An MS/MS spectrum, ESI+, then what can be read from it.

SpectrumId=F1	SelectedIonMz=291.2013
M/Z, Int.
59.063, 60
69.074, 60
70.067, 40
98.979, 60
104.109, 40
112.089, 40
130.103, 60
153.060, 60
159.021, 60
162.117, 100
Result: Low-mass fragments fit 104.109 C5H14NO+, 70.067 C4H8N+. Eluted at 4.2 min.

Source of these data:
Sample origin: Haliotis discus hannai
Mass spectrometer: ABI Sciex 5600 TripleTOF
Method: positive ion mode, HILIC
Treatment: 31 °C acute heat for 3 hours
Material: hepatopancreas
Acclimation: 30 °C for 62 days
Sample metadata: chromatography: HILIC; Acquity UPLC BEH Amide (100 x 2.1mm, 1.7µm); heat exposure: group H exposure to 31°C for 3hours
Dataset: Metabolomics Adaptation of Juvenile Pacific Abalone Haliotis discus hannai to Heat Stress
